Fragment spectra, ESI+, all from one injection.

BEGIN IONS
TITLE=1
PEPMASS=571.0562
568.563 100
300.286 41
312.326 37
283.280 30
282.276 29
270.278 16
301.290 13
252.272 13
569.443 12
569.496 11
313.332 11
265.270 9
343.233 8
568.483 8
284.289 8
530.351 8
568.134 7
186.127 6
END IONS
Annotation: No confident match or formula. It comes off at 8.7 min.

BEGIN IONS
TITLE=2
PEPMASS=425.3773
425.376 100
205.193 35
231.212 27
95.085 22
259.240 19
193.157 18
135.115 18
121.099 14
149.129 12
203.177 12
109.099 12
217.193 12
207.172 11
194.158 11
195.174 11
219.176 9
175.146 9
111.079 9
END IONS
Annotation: Ion formula C30H49O+; adduct and structure open. Likely class: Prenol lipids. Confidence 0.97. It comes off at 8.7 min.
Peaks:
  m/z 95.085 C7H11+
  m/z 111.079 C7H11O+
  m/z 193.157 C13H21O+
  m/z 195.174 C13H23O+
  m/z 217.193 C16H25+
  m/z 219.176 C15H23O+
  m/z 231.212 C17H27+
  m/z 259.240 C19H31+
  m/z 425.376 precursor

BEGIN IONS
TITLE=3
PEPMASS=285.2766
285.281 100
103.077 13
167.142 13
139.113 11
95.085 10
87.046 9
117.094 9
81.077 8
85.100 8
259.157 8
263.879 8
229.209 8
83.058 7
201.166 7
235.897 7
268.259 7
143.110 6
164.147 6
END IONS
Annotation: Tentative composition C18H37O2+. It comes off at 8.0 min.

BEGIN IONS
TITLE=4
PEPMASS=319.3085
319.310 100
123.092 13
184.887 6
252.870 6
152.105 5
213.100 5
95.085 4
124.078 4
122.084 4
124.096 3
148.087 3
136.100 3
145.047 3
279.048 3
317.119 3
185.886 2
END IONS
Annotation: Tentative composition C21H39N2+. This scan alone may not settle the call. It comes off at 8.8 min.

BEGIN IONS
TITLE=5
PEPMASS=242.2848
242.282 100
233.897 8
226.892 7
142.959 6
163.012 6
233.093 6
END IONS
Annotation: Tentative composition C16H36N+. It comes off at 8.8 min.

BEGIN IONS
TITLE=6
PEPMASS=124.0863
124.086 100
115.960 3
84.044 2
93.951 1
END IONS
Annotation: Tentative composition C6H10N3+. It comes off at 8.4 min.

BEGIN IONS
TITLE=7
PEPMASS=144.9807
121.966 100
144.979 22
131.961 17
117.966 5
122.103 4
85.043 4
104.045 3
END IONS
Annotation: Tentative composition C5H2N2NaS+. This scan alone may not settle the call. Some main peaks are unassigned, so the spectrum may be mixed. It comes off at 8.3 min.

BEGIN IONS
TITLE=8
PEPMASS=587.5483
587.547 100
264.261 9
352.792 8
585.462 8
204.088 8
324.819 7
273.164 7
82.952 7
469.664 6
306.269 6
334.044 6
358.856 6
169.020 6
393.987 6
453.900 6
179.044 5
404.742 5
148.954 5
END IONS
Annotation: Tentative composition C36H72N2NaO2+. This ion alone may not settle the call. It comes off at 8.8 min.

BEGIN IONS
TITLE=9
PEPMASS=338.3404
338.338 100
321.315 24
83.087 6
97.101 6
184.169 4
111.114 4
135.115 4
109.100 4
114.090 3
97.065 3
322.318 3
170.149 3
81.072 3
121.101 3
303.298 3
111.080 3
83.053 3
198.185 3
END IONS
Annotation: A weak lead: FA 22:1 amide, C22H43NO, [M+H]+. Confidence 0.58. It comes off at 8.3 min.
Peaks:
  m/z 83.087 C6H11+
  m/z 97.065 C6H9O+
  m/z 97.101 C7H13+
  m/z 109.100 C8H13+
  m/z 111.080 C7H11O+
  m/z 114.090 C6H12NO+
  m/z 121.101 C9H13+
  m/z 135.115 C10H15+
  m/z 184.169 C11H22NO+
  m/z 198.185 C12H24NO+
  m/z 321.315 C22H41O+
  m/z 338.338 precursor

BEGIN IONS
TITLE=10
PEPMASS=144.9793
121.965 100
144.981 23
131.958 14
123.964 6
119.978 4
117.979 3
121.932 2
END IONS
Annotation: Reads as inorganic or metal-containing ion. This scan alone may not settle the call. Confidence 0.71. It comes off at 8.7 min.

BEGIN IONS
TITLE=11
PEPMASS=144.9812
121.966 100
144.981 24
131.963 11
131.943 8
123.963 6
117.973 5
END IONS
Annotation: Reads as inorganic or metal-containing ion. Confidence 0.80. It comes off at 8.3 min.

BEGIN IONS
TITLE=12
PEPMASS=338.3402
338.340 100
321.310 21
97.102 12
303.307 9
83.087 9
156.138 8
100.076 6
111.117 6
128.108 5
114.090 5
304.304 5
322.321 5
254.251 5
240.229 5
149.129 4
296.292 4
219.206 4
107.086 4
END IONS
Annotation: Ion formula C22H44NO+; adduct and structure open. Likely class: Fatty Acyls. Confidence 0.95. It comes off at 8.3 min.
Peaks:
  m/z 83.087 C6H11+
  m/z 97.102 C7H13+
  m/z 100.076 C5H10NO+
  m/z 107.086 C8H11+
  m/z 111.117 C8H15+
  m/z 114.090 C6H12NO+
  m/z 128.108 C7H14NO+
  m/z 156.138 C9H18NO+
  m/z 254.251 C16H32NO+
  m/z 296.292 C19H38NO+
  m/z 303.307 C22H39+
  m/z 304.304 C21H38N+
  m/z 338.340 precursor

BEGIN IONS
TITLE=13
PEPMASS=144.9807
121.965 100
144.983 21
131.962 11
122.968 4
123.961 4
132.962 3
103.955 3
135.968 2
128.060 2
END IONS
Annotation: Reads as inorganic or metal-containing ion. Confidence 0.80. It comes off at 8.7 min.

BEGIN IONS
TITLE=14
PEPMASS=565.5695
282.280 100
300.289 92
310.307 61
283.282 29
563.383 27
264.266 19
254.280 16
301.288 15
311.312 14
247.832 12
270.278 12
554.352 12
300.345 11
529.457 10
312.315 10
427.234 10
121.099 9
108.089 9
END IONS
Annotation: Tentatively N-[2-(hexadecanoylamino)ethyl]octadecanamide, CCCCCCCCCCCCCCCCCC(=O)NCCNC(=O)CCCCCCCCCCCCCCC or a related isomer (C36H72N2O2, [M+H]+). This scan alone may not settle the call. Confidence 0.67. It comes off at 8.8 min.
Structure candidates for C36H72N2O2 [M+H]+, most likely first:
  N-[2-(hexadecanoylamino)ethyl]octadecanamide, CCCCCCCCCCCCCCCCCC(=O)NCCNC(=O)CCCCCCCCCCCCCCC 67%
  something else 33%
Peaks:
  m/z 121.099 C4H13N2O2+
  m/z 264.266 C18H34N+
  m/z 270.278 C17H36NO+
  m/z 282.280 C18H36NO+
  m/z 300.289 C18H38NO2+
  m/z 310.307 C20H40NO+

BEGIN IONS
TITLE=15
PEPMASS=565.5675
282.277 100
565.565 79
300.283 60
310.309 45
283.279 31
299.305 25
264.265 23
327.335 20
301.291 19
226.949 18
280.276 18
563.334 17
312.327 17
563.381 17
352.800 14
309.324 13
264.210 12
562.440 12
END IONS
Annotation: Tentative composition C36H73N2O2+. This scan alone may not settle the call. Confidence 0.72. It comes off at 8.8 min.
Structure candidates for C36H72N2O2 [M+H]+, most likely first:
  N-[2-(hexadecanoylamino)ethyl]octadecanamide, CCCCCCCCCCCCCCCCCC(=O)NCCNC(=O)CCCCCCCCCCCCCCC 19%
  N-[4-(hexadecanoylamino)butyl]hexadecanamide, CCCCCCCCCCCCCCCC(=O)NCCCCNC(=O)CCCCCCCCCCCCCCC 10%
  something else 71%
Peaks:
  m/z 282.277 C18H36NO+
  m/z 299.305 C18H39N2O+
  m/z 301.291 C22H37+
  m/z 309.324 C20H41N2+
  m/z 310.309 C20H40NO+
  m/z 312.327 C20H42NO+
  m/z 327.335 C20H43N2O+
  m/z 565.565 precursor

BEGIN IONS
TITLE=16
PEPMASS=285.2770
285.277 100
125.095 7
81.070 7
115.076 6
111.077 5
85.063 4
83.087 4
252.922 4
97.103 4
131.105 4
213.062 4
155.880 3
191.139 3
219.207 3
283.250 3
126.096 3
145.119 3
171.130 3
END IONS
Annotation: Tentative composition C18H37O2+. It comes off at 8.0 min.

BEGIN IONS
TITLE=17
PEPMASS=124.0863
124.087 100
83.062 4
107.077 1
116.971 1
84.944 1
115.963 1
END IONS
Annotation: Ion formula C6H10N3+; adduct and structure open. This scan alone may not settle the call. It comes off at 8.5 min.

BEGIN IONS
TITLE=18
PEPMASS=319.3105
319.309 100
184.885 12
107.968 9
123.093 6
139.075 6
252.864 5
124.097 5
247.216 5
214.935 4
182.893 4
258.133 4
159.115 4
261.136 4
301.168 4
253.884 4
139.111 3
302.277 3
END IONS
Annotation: Tentative composition C21H39N2+. This scan alone may not settle the call. It comes off at 8.7 min.

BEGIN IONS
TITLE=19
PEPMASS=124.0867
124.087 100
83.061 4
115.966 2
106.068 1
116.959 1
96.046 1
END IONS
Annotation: Tentative composition C6H10N3+. It comes off at 8.3 min.

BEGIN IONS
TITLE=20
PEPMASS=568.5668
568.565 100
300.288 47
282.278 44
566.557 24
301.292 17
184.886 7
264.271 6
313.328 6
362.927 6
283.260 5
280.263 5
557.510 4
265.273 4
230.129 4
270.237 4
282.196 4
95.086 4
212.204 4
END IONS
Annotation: Tentative composition C36H74NO3+. Confidence 0.77. It comes off at 8.7 min.
Peaks:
  m/z 95.086 C7H11+
  m/z 264.271 C18H34N+
  m/z 280.263 C18H34NO+
  m/z 282.278 C18H36NO+
  m/z 283.260 C18H35O2+
  m/z 300.288 C18H38NO2+
  m/z 568.565 precursor

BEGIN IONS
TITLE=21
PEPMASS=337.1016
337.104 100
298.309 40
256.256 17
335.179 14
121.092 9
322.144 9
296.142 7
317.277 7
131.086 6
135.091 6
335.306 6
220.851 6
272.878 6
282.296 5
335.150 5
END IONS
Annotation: Tentative composition C18H18NaO5+. This scan alone may not settle the call. It comes off at 8.1 min.

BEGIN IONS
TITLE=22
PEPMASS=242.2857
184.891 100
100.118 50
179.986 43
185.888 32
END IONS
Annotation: Ion formula C16H36N+; adduct and structure open. This scan alone may not settle the call. It comes off at 8.1 min.

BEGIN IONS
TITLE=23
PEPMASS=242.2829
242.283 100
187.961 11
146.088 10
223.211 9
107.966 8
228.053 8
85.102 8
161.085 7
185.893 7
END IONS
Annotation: Tentative composition C16H36N+. It comes off at 8.4 min.

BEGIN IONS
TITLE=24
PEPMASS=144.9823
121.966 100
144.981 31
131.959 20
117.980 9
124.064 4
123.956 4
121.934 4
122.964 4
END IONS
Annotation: Tentative composition C2H7ClO3P+. This scan alone may not settle the call. Some main peaks are unassigned, so the spectrum may be mixed. It comes off at 8.5 min.

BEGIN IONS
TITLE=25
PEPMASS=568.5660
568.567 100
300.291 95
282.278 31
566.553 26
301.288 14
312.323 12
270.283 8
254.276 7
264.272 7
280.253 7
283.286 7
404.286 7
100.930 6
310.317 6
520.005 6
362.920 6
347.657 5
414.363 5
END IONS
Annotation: Tentative composition C36H74NO3+. Confidence 0.80. It comes off at 8.5 min.
Peaks:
  m/z 264.272 C18H34N+
  m/z 282.278 C18H36NO+
  m/z 300.291 C18H38NO2+
  m/z 301.288 C22H37+
  m/z 312.323 C20H42NO+
  m/z 568.567 precursor

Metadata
Sample origin: Homo sapiens
Mass spectrometer: impact
Preparation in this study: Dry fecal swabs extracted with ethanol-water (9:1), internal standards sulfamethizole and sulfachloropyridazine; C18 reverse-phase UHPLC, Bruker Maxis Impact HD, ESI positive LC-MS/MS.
This injection: extract: ethanol-water (9:1); clinical group: healthy; time: day 24; method: C18 reverse phase, ESI positive, Maxis Impact HD; material: feces
Title: Malawi Legume Study
Tags: Stool, metabolomics
